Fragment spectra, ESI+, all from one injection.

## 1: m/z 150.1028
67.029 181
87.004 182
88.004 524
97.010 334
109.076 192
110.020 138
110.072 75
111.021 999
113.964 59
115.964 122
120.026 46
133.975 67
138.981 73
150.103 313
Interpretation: Tentative composition C8H12N3+. This spectrum alone may not be enough to confirm it. Some main peaks are unassigned, so the spectrum may be mixed. RT = 375 s

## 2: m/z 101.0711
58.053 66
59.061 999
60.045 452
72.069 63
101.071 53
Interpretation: Tentative composition C4H9N2O+. Confidence 0.88. RT = 356 s.
Peaks:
101.071 = C4H9N2O+ precursor
60.045 = C2H6NO+ (C2H3N lost)
59.061 = C2H7N2+ (C2H2O lost)

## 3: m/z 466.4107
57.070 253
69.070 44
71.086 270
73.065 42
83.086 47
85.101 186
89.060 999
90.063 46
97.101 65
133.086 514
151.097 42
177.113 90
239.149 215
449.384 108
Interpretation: Tentatively CCCCCCCCCCCCCCCOCCOCCOCCOCCOCCO or a related isomer (C25H52O6, [M+NH4]+). Likely class: Organooxygen compounds. Confidence 0.54. RT = 350 s.
Chance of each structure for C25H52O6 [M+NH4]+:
CCCCCCCCCCCCCCCOCCOCCOCCOCCOCCO, p=54%
something else, p=46%
Peaks:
449.384 = C25H53O6+ (NH3 lost)
239.149 = C10H23O6+
151.097 = C6H15O4+
97.101 = C7H13+
85.101 = C6H13+
83.086 = C6H11+
73.065 = C4H9O+
71.086 = C5H11+
69.070 = C5H9+
57.070 = C4H9+

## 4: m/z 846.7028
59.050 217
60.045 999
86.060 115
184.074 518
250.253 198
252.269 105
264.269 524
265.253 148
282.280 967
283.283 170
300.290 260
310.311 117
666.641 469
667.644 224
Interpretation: Mass differences fit C6H12O6 to 666.641. Low-mass fragments fit 86.060 C4H8NO+, 60.045 C2H6NO+, 59.050 C3H7O+. RT = 377 s

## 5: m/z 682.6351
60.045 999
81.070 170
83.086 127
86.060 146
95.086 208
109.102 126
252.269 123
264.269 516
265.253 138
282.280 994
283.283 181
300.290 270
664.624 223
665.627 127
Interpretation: A weak lead: Cer 42:1;O4, C42H83NO5, [M+H]+. Confidence 0.53. RT = 374 s.
Peaks:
664.624 = C42H82NO4+ (H2O lost)
300.290 = C18H38NO2+
282.280 = C18H36NO+
265.253 = C18H33O+
264.269 = C18H34N+
252.269 = C17H34N+
109.102 = C8H13+
95.086 = C7H11+
86.060 = C4H8NO+
83.086 = C6H11+
81.070 = C6H9+
60.045 = C2H6NO+

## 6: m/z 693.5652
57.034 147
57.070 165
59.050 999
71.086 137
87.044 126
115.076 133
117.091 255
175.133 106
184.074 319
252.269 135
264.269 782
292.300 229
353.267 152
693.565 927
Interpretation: Low-mass fragments fit 117.091 C6H13O2+, 115.076 C6H11O2+, 87.044 C4H7O2+, 71.086 C5H11+, 59.050 C3H7O+, 57.070 C4H9+, 57.034 C3H5O+. RT = 372 s

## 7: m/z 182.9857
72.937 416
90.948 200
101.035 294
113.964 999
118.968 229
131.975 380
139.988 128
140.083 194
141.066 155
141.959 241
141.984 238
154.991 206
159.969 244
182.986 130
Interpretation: Likely inorganic or metal-containing ion. A better scan would help confirm this. Confidence 0.78. RT = 358 s

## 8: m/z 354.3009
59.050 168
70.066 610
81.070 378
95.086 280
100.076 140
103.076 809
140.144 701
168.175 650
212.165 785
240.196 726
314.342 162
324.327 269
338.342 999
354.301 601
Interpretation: Composition C21H40NO3+; not identified further. A better scan would help confirm this. Confidence 0.93. RT = 365 s.
Peaks:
354.301 = C21H40NO3+ precursor
240.196 = C14H26NO2+
212.165 = C12H22NO2+
168.175 = C11H22N+
140.144 = C9H18N+
103.076 = C5H11O2+
100.076 = C5H10NO+
95.086 = C7H11+
81.070 = C6H9+
70.066 = C4H8N+
59.050 = C3H7O+

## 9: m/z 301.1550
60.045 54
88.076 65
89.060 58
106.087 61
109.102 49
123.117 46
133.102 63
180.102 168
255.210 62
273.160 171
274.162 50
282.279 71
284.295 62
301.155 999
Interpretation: Composition C17H21N2O3+; not identified further. A better scan would help confirm this. Confidence 0.96. RT = 363 s.
Peaks:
301.155 = C17H21N2O3+ precursor
273.160 = C16H21N2O2+ (CO lost)
180.102 = C10H14NO2+
133.102 = C10H13+
123.117 = C9H15+
109.102 = C8H13+
106.087 = C4H12NO2+
88.076 = C4H10NO+
60.045 = C2H6NO+

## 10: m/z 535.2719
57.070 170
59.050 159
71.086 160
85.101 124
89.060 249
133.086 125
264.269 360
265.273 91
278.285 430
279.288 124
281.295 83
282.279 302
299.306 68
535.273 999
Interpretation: Low-mass fragments fit 133.086 C6H13O3+, 89.060 C4H9O2+, 85.101 C6H13+, 71.086 C5H11+, 59.050 C3H7O+, 57.070 C4H9+. Commonly read as 133.086 (polyethylene glycol unit), 89.060 (polyethylene glycol unit), though other structures fit. RT = 352 s

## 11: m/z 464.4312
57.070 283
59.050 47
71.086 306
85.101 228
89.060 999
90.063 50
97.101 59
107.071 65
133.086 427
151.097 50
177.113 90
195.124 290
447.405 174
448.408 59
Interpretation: Tentatively 2-[2-[2-(2-octadecoxyethoxy)ethoxy]ethoxy]ethanol, CCCCCCCCCCCCCCCCCCOCCOCCOCCOCCO or a related isomer (C26H54O5, [M+NH4]+). Confidence 0.66. RT = 372 s.
Chance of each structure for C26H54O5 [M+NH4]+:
2-[2-[2-(2-octadecoxyethoxy)ethoxy]ethoxy]ethanol, CCCCCCCCCCCCCCCCCCOCCOCCOCCOCCO, p=66%
something else, p=34%
Peaks:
447.405 = C26H55O5+ (NH3 lost)
195.124 = C8H19O5+
151.097 = C6H15O4+
107.071 = C4H11O3+
97.101 = C7H13+
85.101 = C6H13+
71.086 = C5H11+
59.050 = C3H7O+
57.070 = C4H9+

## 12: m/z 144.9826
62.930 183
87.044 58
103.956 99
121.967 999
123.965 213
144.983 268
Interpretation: Likely inorganic or metal-containing ion. Confidence 0.80. RT = 366 s

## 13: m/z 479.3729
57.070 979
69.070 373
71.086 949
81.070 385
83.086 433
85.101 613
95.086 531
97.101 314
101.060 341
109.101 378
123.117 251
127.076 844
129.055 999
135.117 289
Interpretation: Tentative composition C29H51O5+. A better scan would help confirm this. Confidence 0.68. RT = 364 s.
Peaks:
135.117 = C10H15+
129.055 = C6H9O3+
127.076 = C7H11O2+
123.117 = C9H15+
109.101 = C8H13+
101.060 = C5H9O2+
97.101 = C7H13+
95.086 = C7H11+
85.101 = C6H13+
83.086 = C6H11+
81.070 = C6H9+
71.086 = C5H11+
69.070 = C5H9+
57.070 = C4H9+

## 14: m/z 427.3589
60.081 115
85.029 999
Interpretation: Tentative composition C29H47O2+. A better scan would help confirm this. Confidence 0.85. RT = 351 s.
Chance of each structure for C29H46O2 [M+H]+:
CC(C)=CCCC(C)=CCCC(C)CCCC1(C)CCc2c(C)c(O)c(C)c(C)c2O1, p=40%
something else, p=60%
Peaks:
85.029 = C4H5O2+

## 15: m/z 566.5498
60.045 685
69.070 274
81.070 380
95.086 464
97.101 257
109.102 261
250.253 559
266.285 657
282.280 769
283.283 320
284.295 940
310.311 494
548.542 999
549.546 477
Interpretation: Likely formula C36H71NO3 ([M+H]+, ion C36H72NO3+). A better scan would help confirm this. Confidence 0.89. RT = 373 s.
Peaks:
548.542 = C36H70NO2+ (H2O lost)
310.311 = C20H40NO+
284.295 = C18H38NO+
282.280 = C18H36NO+
266.285 = C18H36N+
250.253 = C17H32N+
109.102 = C8H13+
97.101 = C7H13+
95.086 = C7H11+
81.070 = C6H9+
69.070 = C5H9+
60.045 = C2H6NO+

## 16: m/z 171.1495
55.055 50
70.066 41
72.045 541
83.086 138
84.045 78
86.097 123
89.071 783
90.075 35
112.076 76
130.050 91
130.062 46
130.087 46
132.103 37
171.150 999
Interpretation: Likely formula C9H18N2O ([M+H]+, ion C9H19N2O+). Confidence 0.89. RT = 375 s.
Chance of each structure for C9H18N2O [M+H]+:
3-Cyclohexyl-1,1-dimethylurea, CN(C)C(=O)NC1CCCCC1, p=45%
something else, p=55%
Peaks:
171.150 = C9H19N2O+ precursor
112.076 = C6H10NO+ (C3H9N lost)
89.071 = C3H9N2O+ (C6H10 lost)
86.097 = C5H12N+ (C4H7NO lost)
84.045 = C4H6NO+ (C5H13N lost)
83.086 = C6H11+ (C3H8N2O lost)
72.045 = C3H6NO+ (C6H13N lost)
70.066 = C4H8N+
55.055 = C4H7+

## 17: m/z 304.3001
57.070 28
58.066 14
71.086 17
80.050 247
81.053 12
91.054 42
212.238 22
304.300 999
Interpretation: Tentatively Benzododecinium, CCCCCCCCCCCC[N+](C)(C)Cc1ccccc1 or a related isomer (C21H38N, [M]+). Confidence 0.69. RT = 358 s.
Chance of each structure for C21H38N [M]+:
Benzododecinium, CCCCCCCCCCCC[N+](C)(C)Cc1ccccc1, p=69%
Cetylpyridinium, CCCCCCCCCCCCCCCC[n+]1ccccc1, p=6%
something else, p=25%
Peaks:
304.300 = C21H38N+ precursor
212.238 = C14H30N+ (C7H8 lost)
91.054 = C7H7+
80.050 = C5H6N+
71.086 = C5H11+
58.066 = C3H8N+
57.070 = C4H9+

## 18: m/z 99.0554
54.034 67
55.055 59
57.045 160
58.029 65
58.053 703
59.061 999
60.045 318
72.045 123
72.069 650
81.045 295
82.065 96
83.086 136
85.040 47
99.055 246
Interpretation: Likely formula C4H6N2O ([M+H]+, ion C4H7N2O+). Confidence 0.72. RT = 358 s.
Peaks:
99.055 = C4H7N2O+ precursor
85.040 = C3H5N2O+ (CH2 lost)
81.045 = C4H5N2+ (H2O lost)
72.045 = C3H6NO+ (HCN lost)
60.045 = C2H6NO+ (C2HN lost)
58.029 = C2H4NO+ (C2H3N lost)
57.045 = C2H5N2+ (C2H2O lost)
54.034 = C3H4N+ (CH3NO lost)

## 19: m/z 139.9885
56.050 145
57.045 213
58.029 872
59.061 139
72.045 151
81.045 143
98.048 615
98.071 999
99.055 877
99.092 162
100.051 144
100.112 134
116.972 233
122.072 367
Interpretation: Unknown. RT = 368 s

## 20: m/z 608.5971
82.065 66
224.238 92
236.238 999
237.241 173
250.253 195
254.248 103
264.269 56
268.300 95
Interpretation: Likely formula C39H77NO3 ([M+H]+, ion C39H78NO3+). Confidence 0.93. RT = 357 s.
Peaks:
268.300 = C18H38N+
264.269 = C18H34N+
254.248 = C16H32NO+
250.253 = C17H32N+
236.238 = C16H30N+
224.238 = C15H30N+
82.065 = C5H8N+

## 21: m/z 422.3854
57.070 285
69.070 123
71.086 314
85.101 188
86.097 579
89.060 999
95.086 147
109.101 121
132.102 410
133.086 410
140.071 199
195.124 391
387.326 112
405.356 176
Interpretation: Tentative composition C23H52NO5+. A better scan would help confirm this. Confidence 0.77. RT = 350 s.
Peaks:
195.124 = C8H19O5+
109.101 = C8H13+
95.086 = C7H11+
85.101 = C6H13+
71.086 = C5H11+
69.070 = C5H9+
57.070 = C4H9+

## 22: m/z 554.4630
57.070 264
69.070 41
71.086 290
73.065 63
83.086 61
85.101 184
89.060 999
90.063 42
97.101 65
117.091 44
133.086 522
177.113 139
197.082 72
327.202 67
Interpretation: Tentatively CCCCCCCCCCCCCCCOCCOCCOCCOCCOCCOCCOCCO or a related isomer (C29H60O8, [M+NH4]+). Likely class: Organooxygen compounds. Confidence 0.52. RT = 349 s.
Chance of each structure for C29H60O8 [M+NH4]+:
CCCCCCCCCCCCCCCOCCOCCOCCOCCOCCOCCOCCO, p=38%
something else, p=62%
Peaks:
327.202 = C14H31O8+
197.082 = C10H13O4+
117.091 = C6H13O2+
97.101 = C7H13+
85.101 = C6H13+
83.086 = C6H11+
73.065 = C4H9O+
71.086 = C5H11+
69.070 = C5H9+
57.070 = C4H9+

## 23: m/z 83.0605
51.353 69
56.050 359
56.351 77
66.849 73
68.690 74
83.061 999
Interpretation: Likely formula C4H6N2 ([M+H]+, ion C4H7N2+). A better scan would help confirm this. Confidence 0.90. RT = 361 s.
Chance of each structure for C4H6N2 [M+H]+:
Fomepizole, Cc1cn[nH]c1, p=34%
4-methylimidazole, Cc1cnc[nH]1, p=6%
something else, p=60%
Peaks:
83.061 = C4H7N2+ precursor
56.050 = C3H6N+ (HCN lost)

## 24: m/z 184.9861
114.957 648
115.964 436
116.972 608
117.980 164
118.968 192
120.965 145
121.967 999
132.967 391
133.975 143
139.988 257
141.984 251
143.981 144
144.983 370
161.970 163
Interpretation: Likely inorganic or metal-containing ion. Confidence 0.80. RT = 370 s

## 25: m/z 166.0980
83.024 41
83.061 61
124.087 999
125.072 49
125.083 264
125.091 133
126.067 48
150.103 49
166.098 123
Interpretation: Likely formula C8H11N3O ([M+H]+, ion C8H12N3O+). Confidence 0.89. RT = 376 s.
Chance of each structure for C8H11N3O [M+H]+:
N-(2,5-dimethylpyrimidin-4-yl)acetamide, CC(=O)Nc1nc(C)ncc1C (in silico), p=9%
CC(=O)Nc1cnc(C)nc1C (in silico), p=4%
CC(=O)Nc1nc(C)cnc1C (in silico), p=4%
something else, p=83%
Peaks:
166.098 = C8H12N3O+ precursor
126.067 = C5H8N3O+ (C3H4 lost)
125.072 = C6H9N2O+ (C2H3N lost)
124.087 = C6H10N3+ (C2H2O lost)
83.061 = C4H7N2+ (C4H5NO lost)
83.024 = C3H3N2O+ (C5H9N lost)

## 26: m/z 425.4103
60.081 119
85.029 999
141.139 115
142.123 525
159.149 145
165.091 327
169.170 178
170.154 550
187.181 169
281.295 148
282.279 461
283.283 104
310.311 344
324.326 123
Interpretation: Likely formula C26H52N2O2 ([M+H]+, ion C26H53N2O2+). A better scan would help confirm this. Confidence 0.86. RT = 361 s.
Chance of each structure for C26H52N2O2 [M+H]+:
CCCCCCCCCCCCCCCC(=O)NCCNC(=O)CCCCCCC (in silico), p=16%
something else, p=84%
Peaks:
324.326 = C21H42NO+
310.311 = C20H40NO+
282.279 = C18H36NO+
281.295 = C18H37N2+
187.181 = C10H23N2O+
170.154 = C10H20NO+
169.170 = C10H21N2+
165.091 = C10H13O2+
159.149 = C8H19N2O+
142.123 = C8H16NO+
141.139 = C8H17N2+
85.029 = C4H5O2+
60.081 = C3H10N+

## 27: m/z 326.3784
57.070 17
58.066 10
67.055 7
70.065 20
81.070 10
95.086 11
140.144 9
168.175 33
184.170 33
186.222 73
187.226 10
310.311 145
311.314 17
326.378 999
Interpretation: Composition C22H48N+; not identified further. RT = 356 s

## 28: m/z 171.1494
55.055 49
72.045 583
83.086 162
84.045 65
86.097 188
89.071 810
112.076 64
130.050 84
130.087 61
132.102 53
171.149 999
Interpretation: Likely formula C9H18N2O ([M+H]+, ion C9H19N2O+). Confidence 0.90. RT = 353 s.
Chance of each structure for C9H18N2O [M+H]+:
3-Cyclohexyl-1,1-dimethylurea, CN(C)C(=O)NC1CCCCC1, p=45%
something else, p=55%
Peaks:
171.149 = C9H19N2O+ precursor
112.076 = C6H10NO+ (C3H9N lost)
89.071 = C3H9N2O+ (C6H10 lost)
86.097 = C5H12N+ (C4H7NO lost)
84.045 = C4H6NO+ (C5H13N lost)
83.086 = C6H11+ (C3H8N2O lost)
72.045 = C3H6NO+ (C6H13N lost)
55.055 = C4H7+

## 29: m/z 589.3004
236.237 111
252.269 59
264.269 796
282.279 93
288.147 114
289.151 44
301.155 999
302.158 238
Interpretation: Tentative composition C33H41N4O6+. Confidence 0.54. RT = 362 s.
Chance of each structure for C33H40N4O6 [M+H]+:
CCC1=C(C)C(=Cc2[nH]c(Cc3[nH]c(C=C4NC(=O)C(C)=C4CC)c(C)c3CCC(=O)O)c(CCC(=O)O)c2C)NC1=O, p=30%
CC=c1c(C)c(O)[nH]c1=Cc1[nH]c(Cc2[nH]c(C=c3[nH]c(O)c(C)c3=CC)c(CCC(=O)O)c2C)c(C)c1CCC(=O)O, p=7%
CCC1=C(C)C(=O)N=C1Cc1[nH]c(Cc2[nH]c(CC3=NC(=O)C(C)=C3CC)c(C)c2CCC(=O)O)c(CCC(=O)O)c1C, p=5%
CCC1=C(C)C(=Cc2[nH]c(Cc3[nH]c(C=C4NC(=O)C(CC)=C4C)c(C)c3CCC(=O)O)c(CCC(=O)O)c2C)NC1=O, p=5%
something else, p=53%
Peaks:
301.155 = C17H21N2O3+
288.147 = C16H20N2O3+•
236.237 = C16H30N+

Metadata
Source: Mus musculus
MS platform: Q-Exactive
Study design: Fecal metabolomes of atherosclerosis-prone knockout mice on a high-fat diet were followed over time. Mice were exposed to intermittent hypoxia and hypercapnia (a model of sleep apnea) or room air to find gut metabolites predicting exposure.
Material: feces
Study: assorted dataset
